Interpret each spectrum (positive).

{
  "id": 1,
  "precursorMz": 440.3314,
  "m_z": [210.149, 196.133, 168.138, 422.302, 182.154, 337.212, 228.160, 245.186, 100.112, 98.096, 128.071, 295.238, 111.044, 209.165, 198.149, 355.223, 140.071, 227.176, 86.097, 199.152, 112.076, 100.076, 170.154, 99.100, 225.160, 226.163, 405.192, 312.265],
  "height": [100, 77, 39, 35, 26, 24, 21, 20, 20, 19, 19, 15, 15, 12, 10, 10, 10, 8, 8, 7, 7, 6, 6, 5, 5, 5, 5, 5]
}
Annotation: Tentative composition C23H43N4O4+. What was isolated is the M+1 isotope of that ion. It comes off at 5.9 min.

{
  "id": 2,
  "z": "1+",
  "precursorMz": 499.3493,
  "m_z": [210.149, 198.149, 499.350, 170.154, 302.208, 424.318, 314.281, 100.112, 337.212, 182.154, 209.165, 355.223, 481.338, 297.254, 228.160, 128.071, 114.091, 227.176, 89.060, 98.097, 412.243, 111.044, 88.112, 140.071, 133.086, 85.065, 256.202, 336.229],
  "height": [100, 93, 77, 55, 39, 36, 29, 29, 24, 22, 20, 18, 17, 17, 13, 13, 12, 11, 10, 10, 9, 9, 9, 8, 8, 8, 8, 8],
  "ann": ["C12H20NO2+", "C11H20NO2+", "precursor", "C10H20NO+", "C14H28N3O4+", "C23H42N3O4+ loss of C2H5NO2", "C17H36N3O2+", "C6H14N+", "C18H29N2O4+", "C11H20NO+", "C12H21N2O+", "C18H31N2O5+", "C25H45N4O5+ loss of H2O", "C17H33N2O2+", "C12H22NO3+", "C6H10NO2+", "C6H12NO+", "C12H23N2O2+", "", "C6H12N+", "", "C6H7O2+", "C5H14N+", "C7H10NO2+", "", "C5H9O+", "C13H26N3O2+", "C18H30N3O3+"]
}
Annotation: Tentative composition C25H47N4O6+. It comes off at 6.0 min.

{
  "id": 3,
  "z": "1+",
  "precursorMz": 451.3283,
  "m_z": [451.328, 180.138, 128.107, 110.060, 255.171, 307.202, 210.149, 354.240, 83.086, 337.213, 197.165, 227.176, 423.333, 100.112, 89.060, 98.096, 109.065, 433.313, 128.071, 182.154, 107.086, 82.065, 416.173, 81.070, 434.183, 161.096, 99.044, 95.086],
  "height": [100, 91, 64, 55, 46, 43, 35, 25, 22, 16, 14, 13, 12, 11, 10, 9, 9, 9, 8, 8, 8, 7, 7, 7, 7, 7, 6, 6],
  "ann": ["precursor", "C11H18NO+", "C7H14NO+", "C6H8NO+", "C13H23N2O3+", "C17H27N2O3+", "C12H20NO2+", "C18H32N3O4+ loss of C6H11N", "C6H11+", "C18H29N2O4+", "C11H21N2O+", "C12H23N2O2+", "C23H43N4O3+ loss of CO", "C6H14N+", "", "C6H12N+", "C7H9O+", "", "C6H10NO2+", "C11H20NO+", "C8H11+", "C5H8N+", "", "C6H9+", "", "C11H13O+", "C5H7O2+", "C7H11+"]
}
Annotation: Tentative composition C24H43N4O4+. It comes off at 6.0 min.

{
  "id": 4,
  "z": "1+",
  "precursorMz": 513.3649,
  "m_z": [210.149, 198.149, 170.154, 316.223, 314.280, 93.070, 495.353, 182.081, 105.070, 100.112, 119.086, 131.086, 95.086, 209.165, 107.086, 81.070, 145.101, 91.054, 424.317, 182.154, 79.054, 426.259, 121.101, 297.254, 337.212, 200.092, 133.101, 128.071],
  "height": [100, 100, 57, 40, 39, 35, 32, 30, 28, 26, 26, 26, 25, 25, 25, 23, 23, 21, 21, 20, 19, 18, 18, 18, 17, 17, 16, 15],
  "ann": ["C12H20NO2+", "C11H20NO2+", "C10H20NO+", "C15H30N3O4+", "C17H36N3O2+", "C7H9+", "C26H47N4O5+ loss of H2O", "C9H12NO3+", "C8H9+", "C6H14N+", "C9H11+", "C10H11+", "C7H11+", "C12H21N2O+", "C8H11+", "C6H9+", "C11H13+", "C7H7+", "C23H42N3O4+ loss of C3H7NO2", "C11H20NO+", "C6H7+", "", "C9H13+", "C17H33N2O2+", "C18H29N2O4+", "C9H14NO4+", "C10H13+", "C6H10NO2+"]
}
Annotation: Tentative composition C26H49N4O6+. It comes off at 6.0 min.

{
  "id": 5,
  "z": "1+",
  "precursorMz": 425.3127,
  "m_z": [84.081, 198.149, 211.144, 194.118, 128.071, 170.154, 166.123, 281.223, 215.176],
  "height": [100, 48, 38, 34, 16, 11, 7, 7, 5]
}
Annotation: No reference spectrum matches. Candidate ion formulas, none certain: C22H41N4O4+ (90% of fragment height). By mass alone: 170.154 C10H20NO+, 166.123 C10H16NO+, 128.071 C6H10NO2+, 84.081 C5H10N+. Often a marker: 84.081 (lysine or pipecolate immonium); isomers are possible. It comes off at 6.0 min.

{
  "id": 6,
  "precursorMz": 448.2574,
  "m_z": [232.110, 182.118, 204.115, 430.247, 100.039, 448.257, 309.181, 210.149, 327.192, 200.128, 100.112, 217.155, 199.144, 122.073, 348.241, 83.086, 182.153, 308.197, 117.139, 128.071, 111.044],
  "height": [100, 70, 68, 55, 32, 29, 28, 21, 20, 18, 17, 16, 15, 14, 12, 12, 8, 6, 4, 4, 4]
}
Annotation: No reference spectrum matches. Candidate ion formulas, none certain: C25H35N3NaO3+ (97% of fragment height). Losses from the precursor: H2O to 430.247. By mass alone: 100.112 C6H14N+, 100.039 C4H6NO2+, 83.086 C6H11+. It comes off at 6.1 min.

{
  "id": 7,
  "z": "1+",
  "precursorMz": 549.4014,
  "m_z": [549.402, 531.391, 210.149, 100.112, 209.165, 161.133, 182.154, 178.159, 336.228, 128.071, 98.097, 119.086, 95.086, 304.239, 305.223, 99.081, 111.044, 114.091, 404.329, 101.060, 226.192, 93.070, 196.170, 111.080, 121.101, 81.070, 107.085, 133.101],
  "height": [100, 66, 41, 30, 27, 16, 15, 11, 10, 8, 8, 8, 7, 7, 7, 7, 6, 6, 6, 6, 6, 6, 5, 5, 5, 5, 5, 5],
  "ann": ["precursor", "C30H51N4O4+ loss of H2O", "C12H20NO2+", "C6H14N+", "C12H21N2O+", "C12H17+", "C11H20NO+", "C12H20N+", "C18H30N3O3+", "C6H10NO2+", "C6H12N+", "C9H11+", "C7H11+", "C18H30N3O+", "C18H29N2O2+", "C6H11O+", "C6H7O2+", "C6H12NO+", "", "C5H9O2+", "C12H24N3O+", "C7H9+", "C12H22NO+", "C7H11O+", "C9H13+", "C6H9+", "C8H11+", "C10H13+"]
}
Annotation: C30H53N4O5+; most likely C30H52N4O5 as [M+H]+. No structure assigned. It comes off at 6.1 min.

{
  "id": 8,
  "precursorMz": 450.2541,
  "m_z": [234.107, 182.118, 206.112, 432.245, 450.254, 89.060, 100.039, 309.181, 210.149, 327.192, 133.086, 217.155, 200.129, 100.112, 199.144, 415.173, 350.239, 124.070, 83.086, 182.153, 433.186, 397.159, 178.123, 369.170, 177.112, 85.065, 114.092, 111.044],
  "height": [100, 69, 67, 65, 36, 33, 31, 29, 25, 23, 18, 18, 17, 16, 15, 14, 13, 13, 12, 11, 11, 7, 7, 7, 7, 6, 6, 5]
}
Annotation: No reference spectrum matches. No formula scored well. By mass alone: 133.086 C6H13O3+, 114.092 C6H12NO+, 111.044 C6H7O2+, 100.112 C6H14N+, 100.039 C4H6NO2+, 89.060 C4H9O2+, 85.065 C5H9O+, 83.086 C6H11+. Often a marker: 133.086 (polyethylene glycol unit), 89.060 (polyethylene glycol unit); isomers are possible. It comes off at 6.1 min.

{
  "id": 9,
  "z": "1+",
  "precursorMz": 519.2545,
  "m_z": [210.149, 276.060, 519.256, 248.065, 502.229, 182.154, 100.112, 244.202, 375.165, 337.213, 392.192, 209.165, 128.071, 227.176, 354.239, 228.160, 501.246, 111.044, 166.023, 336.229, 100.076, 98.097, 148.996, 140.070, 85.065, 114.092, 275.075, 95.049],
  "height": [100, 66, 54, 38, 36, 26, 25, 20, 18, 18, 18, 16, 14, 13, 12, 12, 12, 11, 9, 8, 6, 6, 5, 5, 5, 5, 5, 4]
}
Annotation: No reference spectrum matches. No formula scored well. Losses from the precursor: NH3 to 502.229. By mass alone: 140.070 C7H10NO2+, 128.071 C6H10NO2+, 111.044 C6H7O2+, 100.112 C6H14N+, 100.076 C5H10NO+, 98.097 C6H12N+. It comes off at 6.1 min.

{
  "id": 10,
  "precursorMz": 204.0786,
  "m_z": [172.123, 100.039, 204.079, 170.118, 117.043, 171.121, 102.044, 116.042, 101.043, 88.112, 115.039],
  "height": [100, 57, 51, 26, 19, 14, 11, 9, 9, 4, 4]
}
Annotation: Tentative composition C9H15ClNO2+. Possibly formed in the source. Some main peaks are unassigned, so the spectrum may be mixed. It comes off at 6.2 min.

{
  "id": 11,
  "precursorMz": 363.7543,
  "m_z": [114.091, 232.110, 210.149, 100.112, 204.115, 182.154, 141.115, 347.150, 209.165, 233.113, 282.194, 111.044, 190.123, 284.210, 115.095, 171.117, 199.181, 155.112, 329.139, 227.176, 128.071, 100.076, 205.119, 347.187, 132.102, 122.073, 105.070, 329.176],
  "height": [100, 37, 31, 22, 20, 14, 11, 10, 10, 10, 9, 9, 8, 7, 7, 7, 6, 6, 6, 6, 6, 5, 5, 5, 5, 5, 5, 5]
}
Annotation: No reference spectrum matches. No formula scored well. By mass alone: 128.071 C6H10NO2+, 114.091 C6H12NO+, 111.044 C6H7O2+, 100.112 C6H14N+, 100.076 C5H10NO+. It comes off at 6.2 min.

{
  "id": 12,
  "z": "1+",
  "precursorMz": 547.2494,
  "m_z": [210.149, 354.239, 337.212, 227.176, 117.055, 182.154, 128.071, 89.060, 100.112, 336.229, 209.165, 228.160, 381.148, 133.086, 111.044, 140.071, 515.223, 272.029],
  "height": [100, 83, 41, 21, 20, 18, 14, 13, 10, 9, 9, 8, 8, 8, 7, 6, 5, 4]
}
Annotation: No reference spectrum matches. No formula scored well. By mass alone: 140.071 C7H10NO2+, 133.086 C6H13O3+, 128.071 C6H10NO2+, 117.055 C5H9O3+, 111.044 C6H7O2+, 100.112 C6H14N+, 89.060 C4H9O2+. It comes off at 6.2 min.

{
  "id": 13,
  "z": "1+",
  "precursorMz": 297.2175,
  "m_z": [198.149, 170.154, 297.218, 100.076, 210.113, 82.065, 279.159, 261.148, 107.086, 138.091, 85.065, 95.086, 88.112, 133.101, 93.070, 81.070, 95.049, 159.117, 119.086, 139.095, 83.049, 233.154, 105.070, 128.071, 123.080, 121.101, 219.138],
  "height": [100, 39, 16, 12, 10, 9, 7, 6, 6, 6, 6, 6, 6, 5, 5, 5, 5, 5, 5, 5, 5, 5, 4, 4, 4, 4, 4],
  "ann": ["C11H20NO2+ loss of C5H9NO", "C10H20NO+", "precursor", "C5H10NO+", "C11H16NO3+ loss of C5H13N", "C5H8N+", "", "", "C8H11+", "C8H12NO+", "C5H9O+", "C7H11+", "C5H14N+", "C10H13+", "C7H9+", "C6H9+", "C6H7O+", "C12H15+", "C9H11+", "", "C5H7O+", "C15H21O2+ loss of CH8N2O", "C8H9+", "C6H10NO2+", "C8H11O+", "C9H13+", "C14H19O2+ loss of C2H10N2O"]
}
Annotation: Tentative composition C16H29N2O3+. It comes off at 6.3 min.

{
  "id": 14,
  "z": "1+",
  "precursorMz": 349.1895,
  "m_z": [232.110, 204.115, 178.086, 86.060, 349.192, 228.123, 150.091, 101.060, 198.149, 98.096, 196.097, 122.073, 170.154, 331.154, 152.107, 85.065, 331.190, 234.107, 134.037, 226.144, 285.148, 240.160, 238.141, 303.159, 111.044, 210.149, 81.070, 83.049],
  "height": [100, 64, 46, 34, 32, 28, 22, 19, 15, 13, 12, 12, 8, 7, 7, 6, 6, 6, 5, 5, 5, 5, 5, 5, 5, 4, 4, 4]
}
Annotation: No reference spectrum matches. No formula scored well. By mass alone: 170.154 C10H20NO+, 152.107 C9H14NO+, 150.091 C9H12NO+, 101.060 C5H9O2+, 98.096 C6H12N+, 86.060 C4H8NO+, 85.065 C5H9O+. It comes off at 6.3 min.

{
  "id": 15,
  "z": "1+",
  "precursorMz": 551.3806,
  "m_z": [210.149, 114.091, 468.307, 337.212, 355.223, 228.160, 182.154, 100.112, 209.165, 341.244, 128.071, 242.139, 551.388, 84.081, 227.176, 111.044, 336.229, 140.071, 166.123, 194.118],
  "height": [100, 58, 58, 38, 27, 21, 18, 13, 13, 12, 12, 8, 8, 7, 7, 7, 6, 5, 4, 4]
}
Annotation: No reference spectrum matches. Candidate ion formulas, none certain: C29H51N4O6+ (100% of fragment height). By mass alone: 128.071 C6H10NO2+, 114.091 C6H12NO+, 111.044 C6H7O2+, 100.112 C6H14N+, 84.081 C5H10N+. It comes off at 6.4 min.

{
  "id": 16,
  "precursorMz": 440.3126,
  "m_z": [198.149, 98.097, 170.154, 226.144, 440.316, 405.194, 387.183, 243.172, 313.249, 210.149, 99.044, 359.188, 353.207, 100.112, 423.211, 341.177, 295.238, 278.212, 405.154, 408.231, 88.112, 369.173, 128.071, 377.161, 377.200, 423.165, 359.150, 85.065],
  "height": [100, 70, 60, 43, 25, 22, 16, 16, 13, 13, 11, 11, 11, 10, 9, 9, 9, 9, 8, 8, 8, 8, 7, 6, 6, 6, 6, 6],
  "ann": ["C11H20NO2+", "C6H12N+", "C10H20NO+", "C12H20NO3+", "precursor", "", "", "", "C17H33N2O3+", "C12H20NO2+", "C5H7O2+", "", "C18H29N2O5+ loss of C5H13N", "C6H14N+", "", "", "C17H31N2O2+", "C17H28NO2+", "", "", "C5H14N+", "", "C6H10NO2+", "", "", "", "", "C5H9O+"]
}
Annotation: Tentative composition C23H42N3O5+. It comes off at 6.4 min.

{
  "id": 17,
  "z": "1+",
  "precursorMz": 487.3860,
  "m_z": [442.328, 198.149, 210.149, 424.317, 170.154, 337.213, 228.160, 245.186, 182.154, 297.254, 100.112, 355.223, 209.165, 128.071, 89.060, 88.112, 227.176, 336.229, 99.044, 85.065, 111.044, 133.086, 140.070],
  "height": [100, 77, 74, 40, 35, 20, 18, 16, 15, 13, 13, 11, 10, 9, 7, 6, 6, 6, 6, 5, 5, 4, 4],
  "ann": ["C23H44N3O5+ loss of C2H7N", "C11H20NO2+", "C12H20NO2+", "C23H42N3O4+ loss of C2H9NO", "C10H20NO+", "", "C12H22NO3+", "C12H25N2O3+", "C11H20NO+", "C17H33N2O2+", "C6H14N+", "", "C12H21N2O+", "C6H10NO2+", "", "C5H14N+", "C12H23N2O2+", "", "C5H7O2+", "C5H9O+", "C6H7O2+", "", "C7H10NO2+"]
}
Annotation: C25H51N4O5+; most likely C25H47N3O5 as [M+NH4]+. No structure assigned. It comes off at 6.4 min.

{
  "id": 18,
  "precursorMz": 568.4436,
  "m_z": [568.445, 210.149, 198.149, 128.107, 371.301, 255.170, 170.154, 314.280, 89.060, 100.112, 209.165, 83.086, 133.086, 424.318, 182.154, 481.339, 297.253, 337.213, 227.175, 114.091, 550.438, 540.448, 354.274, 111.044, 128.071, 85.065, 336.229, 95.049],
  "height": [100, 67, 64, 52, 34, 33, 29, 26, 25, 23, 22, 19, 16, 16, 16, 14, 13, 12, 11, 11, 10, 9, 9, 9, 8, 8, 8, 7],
  "ann": ["precursor", "C12H20NO2+", "C11H20NO2+", "C7H14NO+", "C19H39N4O3+", "C13H23N2O3+", "C10H20NO+", "C17H36N3O2+", "", "C6H14N+", "C12H21N2O+", "C6H11+", "", "C23H42N3O4+", "C11H20NO+", "C25H45N4O5+ loss of C5H13N", "C17H33N2O2+", "C18H29N2O4+", "C12H23N2O2+", "C6H12NO+", "", "C29H58N5O4+ loss of CO", "", "C6H7O2+", "C6H10NO2+", "C5H9O+", "C18H30N3O3+", "C6H7O+"]
}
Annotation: C30H58N5O5+; most likely C30H57N5O5 as [M+H]+. No structure assigned. It comes off at 6.5 min.

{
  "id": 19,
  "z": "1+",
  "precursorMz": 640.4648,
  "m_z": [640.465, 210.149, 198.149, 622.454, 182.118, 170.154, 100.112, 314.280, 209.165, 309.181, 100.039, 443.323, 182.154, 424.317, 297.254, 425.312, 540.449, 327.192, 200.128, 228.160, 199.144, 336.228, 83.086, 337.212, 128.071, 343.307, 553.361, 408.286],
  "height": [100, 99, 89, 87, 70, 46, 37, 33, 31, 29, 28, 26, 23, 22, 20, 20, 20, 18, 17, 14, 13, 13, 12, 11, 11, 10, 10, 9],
  "ann": ["precursor", "C12H20NO2+", "C11H20NO2+", "C33H60N5O6+ loss of H2O", "C10H16NO2+", "C10H20NO+", "C6H14N+", "C17H36N3O2+", "C12H21N2O+", "C16H25N2O4+", "C4H6NO2+", "C22H43N4O5+", "C11H20NO+", "C23H42N3O4+", "C17H33N2O2+", "C22H41N4O4+", "C29H58N5O4+", "C16H27N2O5+", "C10H18NO3+", "C12H22NO3+", "C10H19N2O2+", "C18H30N3O3+", "C6H11+", "C18H29N2O4+", "C6H10NO2+", "C18H39N4O2+", "C28H49N4O7+ loss of C5H13N", "C22H38N3O4+"]
}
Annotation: Tentative composition C33H62N5O7+. It comes off at 6.5 min.

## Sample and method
Source given for the study: environmental samples
Acquired on: Q Exactive
Study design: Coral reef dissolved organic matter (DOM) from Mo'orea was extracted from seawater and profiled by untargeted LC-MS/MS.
Setting: coral reef, Mo'orea
Material: seawater DOM (PPL extract)
Method: Q Exactive LC-MS/MS, PPL extract
Title: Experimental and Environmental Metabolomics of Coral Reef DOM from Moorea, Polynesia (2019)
